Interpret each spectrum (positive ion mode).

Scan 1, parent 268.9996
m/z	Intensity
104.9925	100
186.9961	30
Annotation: Probably not a sample metabolite as such: salt cluster ion, C6H9O6Na4+. RT 169 s.

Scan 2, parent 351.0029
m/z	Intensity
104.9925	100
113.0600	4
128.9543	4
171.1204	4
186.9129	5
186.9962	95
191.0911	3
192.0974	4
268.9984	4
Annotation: Probably not a sample metabolite as such: salt cluster ion, C8H12O8Na5+. RT 170 s.

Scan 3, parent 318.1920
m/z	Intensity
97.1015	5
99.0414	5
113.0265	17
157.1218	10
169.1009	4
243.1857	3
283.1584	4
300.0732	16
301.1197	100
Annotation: The ion is C15H28NO6+. This scan alone may not settle the call. Much of the strong signal is not assigned to this ion. RT 195 s.

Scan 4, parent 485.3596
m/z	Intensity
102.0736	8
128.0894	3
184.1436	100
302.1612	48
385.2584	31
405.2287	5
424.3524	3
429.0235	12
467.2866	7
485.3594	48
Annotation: The ion is C26H49N2O6+. This scan alone may not settle the call. RT 203 s.

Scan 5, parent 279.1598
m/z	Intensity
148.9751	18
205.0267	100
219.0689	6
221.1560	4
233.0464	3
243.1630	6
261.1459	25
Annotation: The ion is C16H23O4+. This scan alone may not settle the call. Much of the strong signal is not assigned to this ion. RT 204 s.

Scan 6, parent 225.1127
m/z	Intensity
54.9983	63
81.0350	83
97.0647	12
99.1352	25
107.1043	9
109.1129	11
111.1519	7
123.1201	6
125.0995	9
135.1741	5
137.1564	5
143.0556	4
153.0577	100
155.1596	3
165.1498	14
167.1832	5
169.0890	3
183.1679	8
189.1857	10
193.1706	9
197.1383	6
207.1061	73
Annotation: The ion is C12H17O4+. This scan alone may not settle the call. Much of the strong signal is not assigned to this ion. RT 205 s.

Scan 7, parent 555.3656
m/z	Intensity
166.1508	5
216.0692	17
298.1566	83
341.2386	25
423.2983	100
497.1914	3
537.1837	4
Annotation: Ion C29H51N2O8+, likely [M+H]+ of C29H50N2O8; structure open. This scan alone may not settle the call. RT 210 s.

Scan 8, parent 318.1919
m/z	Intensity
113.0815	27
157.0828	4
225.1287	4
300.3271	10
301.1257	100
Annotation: Tentative composition C15H28NO6+. This scan alone may not settle the call. Much of the strong signal is not assigned to this ion. RT 215 s.

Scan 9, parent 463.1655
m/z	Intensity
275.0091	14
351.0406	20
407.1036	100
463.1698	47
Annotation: Losses from the precursor: C4H8 to 407.1036. Candidate ion formulas, none certain: C21H27N4O6S+ (score 0.33, explains 100%); C29H23N2O4+ (score 0.22, explains 95%). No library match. RT 224 s.

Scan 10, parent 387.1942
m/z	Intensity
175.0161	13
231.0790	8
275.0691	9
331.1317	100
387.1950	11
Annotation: Losses from the precursor: C4H8 to 331.1317. Candidate ion formulas, none certain: C19H32O6P+ (score 0.46, explains 100%). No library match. RT 232 s.

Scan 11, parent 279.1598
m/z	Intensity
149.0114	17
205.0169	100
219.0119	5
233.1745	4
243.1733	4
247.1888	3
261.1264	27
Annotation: The ion is C16H23O4+. This scan alone may not settle the call. Much of the strong signal is not assigned to this ion. RT 235 s.

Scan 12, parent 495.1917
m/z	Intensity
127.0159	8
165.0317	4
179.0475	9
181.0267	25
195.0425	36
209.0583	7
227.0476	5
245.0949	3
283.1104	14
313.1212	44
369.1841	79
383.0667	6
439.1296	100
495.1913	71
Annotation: Losses from the precursor: C4H8 to 439.1296. Candidate ion formulas, none certain: C21H37O9P2+ (score 0.82, explains 100%). If right, neutral C21H36O9P2, [M+H]+. If C21H37O9P2+: main product ions: 439.1296 C17H29O9P2+, 369.1841 C19H30O5P+. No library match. RT 239 s.

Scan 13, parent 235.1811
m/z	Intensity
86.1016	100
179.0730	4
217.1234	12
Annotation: Tentative composition C14H23N2O+. This scan alone may not settle the call. Much of the strong signal is not assigned to this ion. RT 246 s.

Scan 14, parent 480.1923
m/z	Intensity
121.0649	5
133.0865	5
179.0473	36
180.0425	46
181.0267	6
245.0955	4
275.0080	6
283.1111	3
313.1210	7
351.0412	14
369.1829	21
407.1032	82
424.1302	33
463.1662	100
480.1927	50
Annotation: Losses from the precursor: NH3 to 463.1662, C4H8 to 424.1302. Candidate ion formulas, none certain: C24H31N3NaO4S+ (score 0.11, explains 93%). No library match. RT 248 s.

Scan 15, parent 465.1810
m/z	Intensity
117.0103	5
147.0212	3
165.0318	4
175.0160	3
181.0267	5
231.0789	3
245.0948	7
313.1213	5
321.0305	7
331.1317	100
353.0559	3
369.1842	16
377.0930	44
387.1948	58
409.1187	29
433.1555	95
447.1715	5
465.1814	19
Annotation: Losses from the precursor: CH4O to 433.1555, C4H8 to 409.1187. Candidate ion formulas, none certain: C20H35O8P2+ (score 0.65, explains 100%). If right, neutral C20H34O8P2, [M+H]+. If C20H35O8P2+: assigned ions: 433.1555 C19H31O7P2+, 377.0930 C15H23O7P2+. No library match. RT 256 s.

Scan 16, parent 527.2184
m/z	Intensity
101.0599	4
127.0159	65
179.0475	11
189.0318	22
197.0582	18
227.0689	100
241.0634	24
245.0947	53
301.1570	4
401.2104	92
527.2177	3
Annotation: Fragments: 401.2104 C20H34O6P+, 245.0947 C11H18O4P+, 241.0634 C11H14O4P+, 227.0689 C7H16O6P+, 189.0318 C7H10O4P+, 127.0159 C2H8O4P+. Ion C22H41O10P2+, likely [M+H]+ of C22H40O10P2; structure open. RT 265 s.
Chance of each structure for C22H40O10P2 [M+H]+: COP(=O)(OC)OCC(CO)(CO)COP(=O)(OC)Oc1ccc(C(C)(C)C)cc1C(C)(C)C (in silico) (0.14); not listed (0.86)

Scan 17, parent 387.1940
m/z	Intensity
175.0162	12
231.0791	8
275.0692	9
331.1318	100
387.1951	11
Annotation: Losses from the precursor: C4H8 to 331.1318. Candidate ion formulas, none certain: C19H32O6P+ (score 0.54, explains 100%). If right, neutral C19H31O6P, [M+H]+. If C19H32O6P+: main product ions: 331.1318 C15H24O6P+, 275.0692 C11H16O6P+, 231.0791 C10H16O4P+, 175.0162 C6H8O4P+. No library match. RT 269 s.

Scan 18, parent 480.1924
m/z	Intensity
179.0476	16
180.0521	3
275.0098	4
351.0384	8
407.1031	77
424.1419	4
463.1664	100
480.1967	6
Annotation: Losses from the precursor: NH3 to 463.1664. Candidate ion formulas, none certain: C29H26N3O4+ (score 0.82, explains 60%). If C29H26N3O4+: main product ions: 463.1664 C29H23N2O4+, 407.1031 C25H15N2O4+. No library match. RT 270 s.

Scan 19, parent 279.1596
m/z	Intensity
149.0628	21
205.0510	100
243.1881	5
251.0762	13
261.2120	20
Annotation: Tentative composition C16H23O4+. Much of the strong signal is not assigned to this ion. RT 281 s.

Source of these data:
Sample origin: Homo sapiens
Mass spectrometer: LTQ Velos ETD
Method: lipidomics LC-MS/MS positive mode
Clinical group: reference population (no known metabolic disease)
Material: cerebrospinal fluid
Study: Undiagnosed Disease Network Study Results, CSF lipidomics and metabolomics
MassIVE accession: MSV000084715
